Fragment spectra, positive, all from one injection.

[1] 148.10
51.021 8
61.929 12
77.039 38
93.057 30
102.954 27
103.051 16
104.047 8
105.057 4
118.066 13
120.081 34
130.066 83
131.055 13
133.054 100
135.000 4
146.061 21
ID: Likely inorganic or metal-containing ion. A better scan would help confirm this. Eluted at 2.6 min.

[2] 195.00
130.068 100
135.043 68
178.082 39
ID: Likely inorganic or metal-containing ion. A better scan would help confirm this. Eluted at 1.9 min.

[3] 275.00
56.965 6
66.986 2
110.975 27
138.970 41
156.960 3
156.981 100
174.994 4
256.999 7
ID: Likely inorganic or metal-containing ion. Eluted at 1.9 min.

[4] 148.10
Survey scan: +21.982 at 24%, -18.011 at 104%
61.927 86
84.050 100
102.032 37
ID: Likely inorganic or metal-containing ion. A better scan would help confirm this. Eluted at 2.4 min.

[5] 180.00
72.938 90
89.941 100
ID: Likely inorganic or metal-containing ion. A better scan would help confirm this. Eluted at 2.5 min.

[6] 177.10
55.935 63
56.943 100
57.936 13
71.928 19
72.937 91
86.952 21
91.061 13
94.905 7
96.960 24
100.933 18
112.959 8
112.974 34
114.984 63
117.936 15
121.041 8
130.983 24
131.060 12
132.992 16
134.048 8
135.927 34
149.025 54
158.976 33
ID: Likely inorganic or metal-containing ion. Eluted at 2.0 min.

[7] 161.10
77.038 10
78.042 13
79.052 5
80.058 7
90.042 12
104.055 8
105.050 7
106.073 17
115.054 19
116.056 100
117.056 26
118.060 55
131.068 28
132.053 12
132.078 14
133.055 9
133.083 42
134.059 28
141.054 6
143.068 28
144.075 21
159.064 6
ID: Likely inorganic or metal-containing ion. A better scan would help confirm this. Eluted at 2.6 min.

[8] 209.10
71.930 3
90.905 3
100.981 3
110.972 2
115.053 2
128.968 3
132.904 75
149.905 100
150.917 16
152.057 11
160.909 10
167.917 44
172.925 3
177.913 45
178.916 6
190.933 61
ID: Likely inorganic or metal-containing ion. Eluted at 2.0 min.

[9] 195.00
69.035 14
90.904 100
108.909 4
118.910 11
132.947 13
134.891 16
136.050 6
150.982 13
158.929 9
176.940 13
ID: Likely inorganic or metal-containing ion. Eluted at 2.1 min.

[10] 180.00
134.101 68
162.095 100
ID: Likely inorganic or metal-containing ion. A better scan would help confirm this. Eluted at 2.2 min.

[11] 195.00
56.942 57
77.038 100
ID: Likely inorganic or metal-containing ion. A better scan would help confirm this. Eluted at 2.6 min.

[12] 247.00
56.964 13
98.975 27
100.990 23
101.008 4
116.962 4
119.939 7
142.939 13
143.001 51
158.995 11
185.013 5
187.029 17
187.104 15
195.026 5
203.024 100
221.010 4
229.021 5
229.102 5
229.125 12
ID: Likely inorganic or metal-containing ion. A better scan would help confirm this. The spectrum may be mixed. Eluted at 2.2 min.

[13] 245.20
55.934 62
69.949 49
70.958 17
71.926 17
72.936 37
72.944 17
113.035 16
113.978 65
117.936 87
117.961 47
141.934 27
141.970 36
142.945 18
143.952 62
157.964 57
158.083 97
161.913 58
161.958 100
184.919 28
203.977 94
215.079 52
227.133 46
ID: Likely inorganic or metal-containing ion. Eluted at 2.2 min.

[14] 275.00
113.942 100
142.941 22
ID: Likely inorganic or metal-containing ion. A better scan would help confirm this. Eluted at 2.5 min.

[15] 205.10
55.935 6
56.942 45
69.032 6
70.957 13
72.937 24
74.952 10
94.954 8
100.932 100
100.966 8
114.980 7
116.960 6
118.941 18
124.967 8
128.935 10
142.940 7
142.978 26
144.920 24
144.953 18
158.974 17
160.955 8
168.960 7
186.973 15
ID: Likely inorganic or metal-containing ion. Eluted at 2.2 min.

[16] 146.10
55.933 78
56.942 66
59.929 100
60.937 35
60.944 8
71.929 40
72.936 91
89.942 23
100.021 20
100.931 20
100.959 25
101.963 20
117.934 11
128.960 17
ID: Likely inorganic or metal-containing ion. Eluted at 2.0 min.

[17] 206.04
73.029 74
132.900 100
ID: Likely inorganic or metal-containing ion. A better scan would help confirm this. Eluted at 2.3 min.

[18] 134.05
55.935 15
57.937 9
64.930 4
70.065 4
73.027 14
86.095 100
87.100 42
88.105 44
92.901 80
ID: Likely inorganic or metal-containing ion. A better scan would help confirm this. Eluted at 2.5 min.

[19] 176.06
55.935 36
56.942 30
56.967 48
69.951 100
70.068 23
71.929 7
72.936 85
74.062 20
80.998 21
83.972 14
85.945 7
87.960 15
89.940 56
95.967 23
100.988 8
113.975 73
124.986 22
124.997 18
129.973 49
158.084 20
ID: Likely inorganic or metal-containing ion. Eluted at 2.2 min.

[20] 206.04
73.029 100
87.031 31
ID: Likely inorganic or metal-containing ion. A better scan would help confirm this. Eluted at 1.9 min.

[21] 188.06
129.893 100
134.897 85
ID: Likely inorganic or metal-containing ion. A better scan would help confirm this. Eluted at 2.4 min.

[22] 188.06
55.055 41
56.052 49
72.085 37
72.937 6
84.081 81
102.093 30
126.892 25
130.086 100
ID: Likely inorganic or metal-containing ion. A better scan would help confirm this. Eluted at 2.2 min.

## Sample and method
Sample origin: Mus musculus
Instrument: ABI Sciex 5600 TripleTOF
Treatment: none (chow diet)
Material: serum
Genotype: Ahr knockout (Ahr-/-)
Run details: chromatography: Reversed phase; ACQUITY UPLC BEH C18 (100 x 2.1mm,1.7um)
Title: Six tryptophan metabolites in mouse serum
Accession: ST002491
